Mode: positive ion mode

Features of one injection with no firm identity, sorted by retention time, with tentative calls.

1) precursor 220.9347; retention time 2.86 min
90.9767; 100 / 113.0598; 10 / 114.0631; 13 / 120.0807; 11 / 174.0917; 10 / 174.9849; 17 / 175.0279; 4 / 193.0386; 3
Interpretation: No annotation.

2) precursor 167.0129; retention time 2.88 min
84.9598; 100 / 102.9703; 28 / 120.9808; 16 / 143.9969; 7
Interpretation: Reads as inorganic or metal-containing ion. Confidence 0.80.

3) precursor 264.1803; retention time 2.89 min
113.0597; 100 <C6H9O2+> / 114.0632; 5 / 135.0034; 12 / 158.9967; 3 / 264.1801; 6 <C12H26NO5+ (precursor)>
Interpretation: Likely formula C12H22O5 ([M+NH4]+, ion C12H26NO5+). Confidence 0.86.
Possible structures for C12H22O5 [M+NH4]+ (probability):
  0.27 2-[2-(2-ethoxyethoxy)ethoxy]ethyl 2-methylprop-2-enoate, C=C(C)C(=O)OCCOCCOCCOCC
  0.73 none of these

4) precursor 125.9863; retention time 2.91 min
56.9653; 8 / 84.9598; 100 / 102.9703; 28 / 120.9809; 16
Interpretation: Probably not a sample metabolite as such: calcium adduct ion, CaC3H4NO2+. Confidence 0.65.

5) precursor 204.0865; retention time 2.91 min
60.0449; 100 <C2H6NO+> / 84.9599; 10 / 102.9703; 4 / 123.9462; 3 / 126.0549; 4 / 128.9509; 7 / 129.1395; 3 / 135.0084; 3 / 139.9823; 25 / 146.0606; 7 /
162.0084; 5 / 163.0025; 14 / 163.9406; 13 / 179.0002; 3 / 181.9515; 5 / 187.0971; 3 / 188.0706; 18 / 204.0868; 17 <C8H14NO5+ (precursor)>
Interpretation: Tentative composition C8H14NO5+. This spectrum alone may not be enough to confirm it. Confidence 0.84.
Possible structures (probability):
  0.05 CC1=NC2C(O1)OC(CO)C(O)C2O as [M+H]+
  0.04 N-acetylglucosamine, CC(=O)NC1C(O)OC(CO)C(O)C1O as [M+H-H2O]+
  0.03 N-Acetyl-glucopyranosylamine, CC(=O)NC1OC(CO)C(O)C(O)C1O as [M+H-H2O]+
  0.88 none of these

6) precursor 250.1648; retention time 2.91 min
57.0340; 8 <C3H5O+> / 59.0496; 100 <C3H7O+> / 76.0295; 3 / 77.9823; 4 / 113.0598; 71 <C6H9O2+> / 115.0757; 4 <C6H11O2+> / 117.0911; 24 <C6H13O2+> / 122.0964; 7 / 143.1097; 4 / 149.0961; 39 <C10H13O+> /
151.0765; 4 / 190.0771; 5 / 191.0709; 7 / 191.1071; 63 / 193.0860; 58 / 203.9398; 13 / 205.1229; 8 / 226.9220; 7 / 226.9548; 8 / 232.9285; 16 /
233.1184; 8
Interpretation: Likely formula C11H20O5 ([M+NH4]+, ion C11H24NO5+). Confidence 0.81.

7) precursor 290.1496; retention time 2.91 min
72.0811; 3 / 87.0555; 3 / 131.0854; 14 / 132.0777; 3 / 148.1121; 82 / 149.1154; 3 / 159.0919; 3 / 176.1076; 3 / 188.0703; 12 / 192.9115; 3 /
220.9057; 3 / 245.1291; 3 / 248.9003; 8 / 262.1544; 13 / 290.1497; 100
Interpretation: Ranked ion formulas (unconfirmed): C15H20N3O3+ 0.80. The first would be C15H19N3O3 as [M+H]+. If C15H20N3O3+: main product ions: 262.1544 C14H20N3O2+, 188.0703 C11H10NO2+, 159.0919 C10H11N2+, 148.1121 C10H14N+, 131.0854 C10H11+. Mass differences fit CO to 262.1544.

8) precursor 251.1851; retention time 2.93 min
57.0340; 7 <C3H5O+> / 59.0496; 100 <C3H7O+> / 117.0911; 17 <C6H13O2+> / 149.0961; 11 <C10H13O+> / 191.0704; 5 / 191.1065; 25 / 193.0860; 25 / 205.1219; 4 / 210.9503; 4 / 232.9286; 4
Interpretation: Tentatively Tetrapropylene glycol, CC(O)COC(C)COC(C)COC(C)CO (C12H26O5, [M+H]+). Class: Organooxygen compounds. Confidence 0.61.
Possible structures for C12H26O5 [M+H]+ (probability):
  0.61 Tetrapropylene glycol, CC(O)COC(C)COC(C)COC(C)CO
  0.05 CC(O)COC(C)COCC(C)OCC(C)O
  0.04 3-[3-[3-(3-hydroxypropoxy)propoxy]propoxy]propan-1-ol, OCCCOCCCOCCCOCCCO
  0.03 1-[2-[2-(2-hydroxypropoxy)propoxy]propoxy]propan-2-ol, CC(O)COCC(C)OCC(C)OCC(C)O
  0.03 CC(O)COCC(C)OC(C)COCC(C)O
  0.24 none of these

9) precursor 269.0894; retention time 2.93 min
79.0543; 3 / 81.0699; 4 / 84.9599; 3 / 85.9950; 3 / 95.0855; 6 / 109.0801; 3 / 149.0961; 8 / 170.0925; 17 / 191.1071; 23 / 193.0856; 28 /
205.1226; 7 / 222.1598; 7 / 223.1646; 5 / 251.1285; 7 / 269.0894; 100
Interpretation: Tentative composition C13H14N2NaO3+. A better scan would help confirm this.

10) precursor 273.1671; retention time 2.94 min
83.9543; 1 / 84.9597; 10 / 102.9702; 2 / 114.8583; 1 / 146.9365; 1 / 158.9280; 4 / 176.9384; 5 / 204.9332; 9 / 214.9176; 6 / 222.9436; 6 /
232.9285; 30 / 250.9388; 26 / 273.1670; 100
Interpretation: Composition C12H26NaO5+; not identified further. This ion alone may not settle the call.

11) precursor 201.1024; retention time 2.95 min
55.9348; 4 / 88.9686; 4 / 114.9717; 3 / 128.9510; 18 / 129.9515; 3 / 131.9745; 18 / 132.0809; 17 <C9H10N+ (C3H3NO lost)> / 132.9698; 7 / 135.9455; 8 / 146.9616; 15 /
149.9855; 11 / 153.9557; 7 / 155.9753; 6 / 158.9608; 4 / 159.0919; 100 <C10H11N2+ (C2H2O lost)> / 159.9690; 7 / 160.0755; 3 / 177.9563; 8 / 177.9795; 8 / 178.9746; 3 /
184.0757; 5 <C12H10NO+ (NH3 lost)> / 197.0130; 3 / 201.1025; 13 <C12H13N2O+ (precursor)>
Interpretation: Tentative composition C12H13N2O+. Confidence 0.76.
Possible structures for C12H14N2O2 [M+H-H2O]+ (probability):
  0.30 N-Acetylserotonin, CC(=O)NCCc1c[nH]c2ccc(O)cc12
  0.70 none of these

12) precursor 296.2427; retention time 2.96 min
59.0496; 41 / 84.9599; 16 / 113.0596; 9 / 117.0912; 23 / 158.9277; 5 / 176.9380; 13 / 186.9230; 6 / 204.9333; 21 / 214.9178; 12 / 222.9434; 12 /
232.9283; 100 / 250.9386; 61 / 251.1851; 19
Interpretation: Likely formula C14H30O5 ([M+NH4]+, ion C14H34NO5+). Some main peaks are unassigned, so the spectrum may be mixed.

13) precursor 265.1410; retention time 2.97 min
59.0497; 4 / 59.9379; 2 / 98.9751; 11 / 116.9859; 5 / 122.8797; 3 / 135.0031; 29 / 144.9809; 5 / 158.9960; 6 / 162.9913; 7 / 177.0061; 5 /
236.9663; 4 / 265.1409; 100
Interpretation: Composition C13H22NaO4+; not identified further. This ion alone may not settle the call.

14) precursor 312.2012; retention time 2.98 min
59.0496; 6 <C3H7O+> / 84.9598; 5 / 87.0444; 5 <C4H7O2+> / 89.0598; 17 <C4H9O2+> / 101.0597; 14 <C5H9O2+> / 113.0598; 100 <C6H9O2+> / 131.0705; 13 <C6H11O3+> / 133.0862; 5 <C6H13O3+> / 145.0860; 6 <C7H13O3+> / 174.9015; 5 /
175.0969; 11 / 192.9110; 14 / 210.9204; 7 / 220.9072; 4 / 238.9193; 3 / 248.9001; 22 / 260.9322; 4 / 263.1534; 4 / 266.9104; 24 / 288.9279; 19 /
289.9290; 3 / 295.1751; 10 <C13H27O7+ (NH3 lost)>
Interpretation: Tentative composition C13H30NO7+. This spectrum alone may not be enough to confirm it. Confidence 0.70.

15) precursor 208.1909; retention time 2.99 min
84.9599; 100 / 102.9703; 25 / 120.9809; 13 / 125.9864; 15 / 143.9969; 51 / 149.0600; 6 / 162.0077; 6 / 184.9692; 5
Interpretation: Tentative composition C10H26NO3+. This spectrum alone may not be enough to confirm it. Some main peaks are unassigned, so the spectrum may be mixed.
